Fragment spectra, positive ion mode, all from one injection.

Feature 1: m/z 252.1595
>50%: 252.1598 [precursor]. 10-50%: 234.1127. <10%: 139.0389 [C7H7O3+] 199.0600 124.0756 [C7H10NO+] 111.0442 [C6H7O2+] 206.1174 [C12H16NO2+ (loss of C2H6O)] 127.0392 [C6H7O3+] 192.1382 [C12H18NO+ (loss of C2H4O2)] 220.0962 234.0765 192.1011 234.1470 97.0285 [C5H5O2+] 157.0495 83.0493 [C5H7O+] 178.0866 [C10H12NO2+ (loss of C4H10O)] 206.0817 207.1130 217.0710 136.0757 [C8H10NO+] 85.0285 [C4H5O2+] 190.0868 [C11H12NO2+ (loss of C3H10O)] 188.1076 [C12H14NO+ (loss of C2H8O2)] 185.0449 99.0441 [C5H7O2+] 193.0979 167.0340.
Annotation: Tentative composition C14H22NO3+. A better scan would help confirm this. (p = 0.79). Eluted at 72 s.

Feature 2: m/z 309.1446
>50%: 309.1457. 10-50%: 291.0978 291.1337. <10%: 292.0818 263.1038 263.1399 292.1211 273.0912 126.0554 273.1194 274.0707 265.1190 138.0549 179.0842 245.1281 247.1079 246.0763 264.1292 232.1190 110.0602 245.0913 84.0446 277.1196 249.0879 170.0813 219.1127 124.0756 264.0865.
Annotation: Composition C15H21N2O5+; not identified further. Eluted at 100 s.

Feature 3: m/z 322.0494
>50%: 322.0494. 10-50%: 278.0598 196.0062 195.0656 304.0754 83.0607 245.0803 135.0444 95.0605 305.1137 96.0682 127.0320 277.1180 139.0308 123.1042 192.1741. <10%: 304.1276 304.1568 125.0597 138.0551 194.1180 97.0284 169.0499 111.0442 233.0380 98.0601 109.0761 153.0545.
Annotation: Candidate ion formulas, none certain: C13H12N3O5S+ 0.66. The first would be C13H11N3O5S as [M+H]+. If C13H12N3O5S+: assigned ions: 278.0598 C12H12N3O3S+, 233.0380 C11H9N2O2S+, 196.0062 C8H6NO3S+, 195.0656 C10H11O4+, 169.0499 C8H9O4+, 153.0545 C8H9O3+, 138.0551 C7H8NO2+, 135.0444 C8H7O2+, 127.0320 C5H7N2S+, 125.0597 C7H9O2+, 111.0442 C6H7O2+, 98.0601 C5H8NO+, 97.0284 C5H5O2+, 95.0605 C5H7N2+, 83.0607 C4H7N2+. Neutral losses: CO2 to 278.0598. Eluted at 100 s.

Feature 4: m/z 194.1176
>50%: 194.1176 [precursor]. <10%: 176.1068 [C11H14NO+ (loss of H2O)] 176.0703 121.0887 [C8H11N+•] 135.0441 [C8H7O2+ (loss of C3H9N)] 166.0860 [C9H12NO2+ (loss of C2H4)] 91.0542 [C7H7+] 147.1171 148.1122 [C10H14N+ (loss of CH2O2)] 162.0913 [C10H12NO+ (loss of CH4O)] 135.0806 [C9H11O+ (loss of C2H5NO)] 148.0758 [C9H10NO+ (loss of C2H6O)] 149.0596 [C9H9O2+ (loss of C2H7N)] 107.0856 [C8H11+ (loss of C3H5NO2)] 93.0697 [C7H9+] 134.0967 [C9H12N+ (loss of C2H4O2)] 88.0394 [C3H6NO2+] 152.0705 [C8H10NO2+ (loss of C3H6)] 99.0441 [C5H7O2+ (loss of C6H9N)] 162.0549 120.0806 [C8H10N+ (loss of C3H6O2)] 85.0285 [C4H5O2+] 177.0405 134.0601 [C8H8NO+ (loss of C3H8O)] 152.1074 [C9H14NO+ (loss of C2H2O)] 170.9738 105.0702 [C8H9+ (loss of C3H7NO2)] 150.0913 [C9H12NO+ (loss of C2H4O)].
Annotation: Likely formula C11H15NO2 ([M+H]+, ion C11H16NO2+). (p = 0.86). Eluted at 90 s.

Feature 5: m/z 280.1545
>50%: 280.1551 [precursor]. <10%: 263.0983 262.1083 262.1454 159.0584 150.0270 234.1503 220.1334 [C13H18NO2+ (loss of C2H4O2)] 248.0919 235.1079 139.0390 [C7H7O3+] 234.1131 [C13H16NO3+ (loss of C2H6O)] 134.0965 [C9H12N+] 113.0596 [C6H9O2+] 111.0443 [C6H7O2+] 127.0392 [C6H7O3+] 220.0974 [C12H14NO3+ (loss of C3H8O)] 149.0234 [C8H5O3+] 126.0549 [C6H8NO2+] 262.0722 194.1177 [C11H16NO2+ (loss of C4H6O2)] 206.1180 [C12H16NO2+ (loss of C3H6O2)] 178.0868 [C10H12NO2+] 163.0867 262.1802 216.1387 [C14H18NO+ (loss of CH2O2 + H2O)] 141.0552 [C7H9O3+] 227.0916.
Annotation: Composition C15H22NO4+; not identified further. (p = 0.90). Eluted at 92 s.

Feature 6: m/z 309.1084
>50%: 309.1087 [precursor]. 10-50%: 291.0980 [C14H15N2O5+ (loss of H2O)] 291.1341 273.0871 [C14H13N2O4+ (loss of 2 H2O)] 232.1179 277.0822 [C13H13N2O5+ (loss of CH4O)] 140.0708 [C7H10NO2+]. <10%: 263.1037 [C13H15N2O4+ (loss of CH2O2)] 292.0847 292.1213 277.1183 245.0922 [C13H13N2O3+ (loss of CH2O2 + H2O)] 98.0601 [C5H8NO+] 273.1226 245.1283 126.0547 [C6H8NO2+] 144.0657 [C6H10NO3+] 249.0875 [C12H13N2O4+ (loss of C2H4O2)] 265.1180 [C13H17N2O4+ (loss of CO2)] 247.1072 [C13H15N2O3+ (loss of CH2O3)] 263.1388 202.0870 [C12H12NO2+] 255.0769 [C14H11N2O3+ (loss of 3 H2O)] 246.0763 [C13H12NO4+ (loss of CH5NO2)] 110.0601 [C6H8NO+] 219.1137 [C12H15N2O2+ (loss of C2H2O4)] 85.0287 [C4H5O2+] 174.0914 [C11H12NO+].
Annotation: Likely formula C14H16N2O6 ([M+H]+, ion C14H17N2O6+). (p = 0.80). Eluted at 86 s.

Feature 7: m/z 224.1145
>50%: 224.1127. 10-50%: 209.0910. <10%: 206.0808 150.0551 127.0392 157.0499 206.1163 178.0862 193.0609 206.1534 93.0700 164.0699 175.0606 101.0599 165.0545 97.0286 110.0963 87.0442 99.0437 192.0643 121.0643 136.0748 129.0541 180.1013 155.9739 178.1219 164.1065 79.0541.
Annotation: Small ions: 93.0700 C7H9+. Eluted at 101 s.

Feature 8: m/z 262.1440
>50%: 262.1442 [precursor]. <10%: 173.0461 125.0598 [C7H9O2+] 244.1371 98.0602 [C5H8NO+] 124.0759 [C7H10NO+] 152.0704 [C8H10NO2+] 184.0972 [C9H14NO3+ (loss of C6H6)] 110.0601 [C6H8NO+] 170.0812 [C8H12NO3+ (loss of C7H8)] 172.0425 139.0756 [C8H11O2+] 227.0910 209.0808 216.1023 [C13H14NO2+ (loss of C2H6O)] 226.1075 230.1014 167.0704 [C9H11O3+ (loss of C6H9N)] 191.0703 [C11H11O3+ (loss of C4H9N)] 111.0441 [C6H7O2+] 212.0920 153.0547 [C8H9O3+] 156.1019 [C8H14NO2+] 83.0493 [C5H7O+] 192.1018 [C11H14NO2+ (loss of C4H6O)] 126.0548 [C6H8NO2+] 216.1385 [C14H18NO+ (loss of CH2O2)] 189.0691.
Annotation: Tentative composition C15H20NO3+. (p = 0.86). Eluted at 90 s.

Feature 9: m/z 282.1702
>50%: 282.1705 [precursor]. <10%: 215.0549 265.1186 197.0447 229.0706 111.0442 [C6H7O2+] 264.0878 169.0494 [C8H9O4+] 237.1222 236.1272 264.1255 103.0392 [C4H7O3+] 127.0391 [C6H7O3+] 83.0494 [C5H7O+] 264.1605 [C15H22NO3+ (loss of H2O)] 150.0775 149.0962 [C10H13O+] 139.0393 [C7H7O3+] 97.0284 [C5H5O2+] 141.0546 [C7H9O3+] 220.0974 [C12H14NO3+ (loss of C3H10O)] 222.1136 [C12H16NO3+ (loss of C3H8O)] 85.0285 [C4H5O2+] 178.0860 [C10H12NO2+] 151.0751 [C9H11O2+] 214.1077 [C10H16NO4+ (loss of C5H8)] 222.1496 [C13H20NO2+ (loss of C2H4O2)] 124.0757 [C7H10NO+].
Annotation: Tentative composition C15H24NO4+. (p = 0.84). Eluted at 84 s.

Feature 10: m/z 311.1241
>50%: 311.1247 [precursor]. 10-50%: 293.1135 [C14H17N2O5+ (loss of H2O)] 275.1028 [C14H15N2O4+ (loss of 2 H2O)] 294.0948 86.0966 [C5H12N+] 293.1496. <10%: 248.0918 [C13H14NO4+ (loss of CH5NO2)] 247.1097 249.1232 [C13H17N2O3+ (loss of CH2O3)] 265.1185 [C13H17N2O4+ (loss of CH2O2)] 209.1165 [C12H17O3+] 266.1011 276.0867 [C14H14NO5+ (loss of H2O + NH3)] 124.0759 [C7H10NO+] 251.1037 [C12H15N2O4+ (loss of C2H4O2)] 136.0757 [C8H10NO+] 267.1349 [C13H19N2O4+ (loss of CO2)] 206.0815 [C11H12NO3+] 294.1397 99.0441 [C5H7O2+] 237.1127 [C13H17O4+ (loss of CH2N2O2)] 293.0784 232.0970 [C13H14NO3+ (loss of CH5NO3)] 250.1082 [C13H16NO4+ (loss of CH3NO2)] 220.0971 [C12H14NO3+ (loss of C2H5NO3)] 161.0965 [C11H13O+] 126.0551 [C6H8NO2+] 152.0705 [C8H10NO2+].
Annotation: Likely formula C14H18N2O6 ([M+H]+, ion C14H19N2O6+). (p = 0.86). Eluted at 80 s.

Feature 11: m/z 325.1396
>50%: 325.1402 [precursor]. 10-50%: 307.1289 [C15H19N2O5+ (loss of H2O)] 308.1163 307.0926 289.1182 [C15H17N2O4+ (loss of 2 H2O)]. <10%: 279.1343 [C14H19N2O4+ (loss of CH2O2)] 263.1031 [C13H15N2O4+ (loss of C2H6O2)] 261.1240 [C14H17N2O3+ (loss of CH2O2 + H2O)] 262.1081 [C14H16NO4+ (loss of CH5NO2)] 280.1214 290.1043 190.0863 [C11H12NO2+] 168.0658 [C8H10NO3+] 265.1177 [C13H17N2O4+ (loss of C2H4O2)] 279.0971 [C13H15N2O5+ (loss of C2H6O)] 246.1137 [C14H16NO3+ (loss of CH5NO3)] 218.1175 [C13H16NO2+] 140.0708 [C7H10NO2+] 281.1128 [C13H17N2O5+ (loss of C2H4O)] 110.0604 [C6H8NO+] 138.0551 [C7H8NO2+] 289.0825 148.0762 [C9H10NO+] 247.1084 [C13H15N2O3+ (loss of C2H6O3)] 124.0761 [C7H10NO+] 244.0956 307.1657 209.1177 [C12H17O3+].
Annotation: Likely formula C15H20N2O6 ([M+H]+, ion C15H21N2O6+). (p = 0.74). Eluted at 104 s.

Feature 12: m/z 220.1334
>50%: 220.1332 [precursor]. 10-50%: 170.0813. <10%: 128.0706 [C6H10NO2+ (loss of C7H8)] 126.0550 [C6H8NO2+ (loss of C7H10)] 111.0441 [C6H7O2+] 84.0446 [C4H6NO+] 188.0923 202.1228 [C13H16NO+ (loss of H2O)] 110.0601 [C6H8NO+] 112.0757 [C6H10NO+] 205.1591 152.0708 [C8H10NO2+ (loss of C5H8)] 83.0494 [C5H7O+] 142.0865 [C7H12NO2+ (loss of C6H6)] 174.1276 [C12H16N+ (loss of CH2O2)] 82.0654 [C5H8N+] 174.0907 [C11H12NO+ (loss of C2H6O)] 125.0596 [C7H9O2+ (loss of C6H9N)] 113.0599 [C6H9O2+] 202.1060 90.0551 [C3H8NO2+] 99.0439 [C5H7O2+] 184.0967 100.0755 [C5H10NO+] 156.0653 124.0754 [C7H10NO+ (loss of C6H8O)] 138.0551 [C7H8NO2+ (loss of C6H10)] 185.0806.
Annotation: Likely formula C13H17NO2 ([M+H]+, ion C13H18NO2+). (p = 0.78). Eluted at 87 s.

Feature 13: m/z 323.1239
>50%: 323.1242 [precursor]. 10-50%: 305.1136 [C15H17N2O5+ (loss of H2O)] 291.0987 [C14H15N2O5+ (loss of CH4O)] 305.1492. <10%: 277.1181 [C14H17N2O4+ (loss of CH2O2)] 158.0815 [C7H12NO3+] 261.1241 [C14H17N2O3+ (loss of CH2O3)] 306.0981 [C15H16NO6+ (loss of NH3)] 278.1226 263.1023 [C13H15N2O4+ (loss of C2H4O2)] 287.1032 [C15H15N2O4+ (loss of 2 H2O)] 259.1082 [C14H15N2O3+ (loss of CH2O2 + H2O)] 126.0551 [C6H8NO2+] 99.0443 [C5H7O2+] 279.1338 [C14H19N2O4+ (loss of CO2)] 242.1023 [C11H16NO5+ (loss of C4H3NO)] 168.0656 [C8H10NO3+] 260.1144 95.0490 [C6H7O+] 136.0752 [C8H10NO+] 306.1418 110.0604 [C6H8NO+] 218.0810 [C12H12NO3+] 314.3744 164.0711 [C9H10NO2+] 127.0392 [C6H7O3+] 305.0780 87.0440 [C4H7O2+].
Annotation: Tentative composition C15H19N2O6+. (p = 0.90). Eluted at 74 s.

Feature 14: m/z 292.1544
>50%: 292.1554 [precursor]. <10%: 195.1227 274.1462 89.0599 139.0755 [C8H11O2+] 257.1016 274.1093 246.1130 [C14H16NO3+ (loss of C2H6O)] 239.0914 98.0601 [C5H8NO+] 133.0861 83.0495 [C5H7O+] 111.0440 [C6H7O2+] 257.0653 128.0709 [C6H10NO2+] 95.0494 [C6H7O+] 182.0815 [C9H12NO3+] 123.0804 [C8H11O+] 248.1650 [C15H22NO2+ (loss of CO2)] 140.0708 [C7H10NO2+] 192.1378 [C12H18NO+] 110.0604 [C6H8NO+] 169.0497 [C8H9O4+] 246.1500 [C15H20NO2+ (loss of CH2O2)] 165.0550 [C9H9O3+] 99.0441 [C5H7O2+] 275.1062 229.0686.
Annotation: Composition C16H22NO4+; not identified further. A better scan would help confirm this. (p = 0.95). Eluted at 85 s.

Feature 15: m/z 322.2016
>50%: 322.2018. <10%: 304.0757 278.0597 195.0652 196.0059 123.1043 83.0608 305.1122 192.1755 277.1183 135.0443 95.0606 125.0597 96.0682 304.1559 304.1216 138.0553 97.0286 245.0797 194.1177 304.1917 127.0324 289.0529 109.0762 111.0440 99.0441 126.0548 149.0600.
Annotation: Tentative composition C18H28NO4+. A better scan would help confirm this. Eluted at 102 s.

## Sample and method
Source given for the study: Ocean Environmental Samples
Mass spectrometer: Q Exactive
Method: Q Exactive
Title: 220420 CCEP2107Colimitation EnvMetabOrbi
Keywords: Ocean
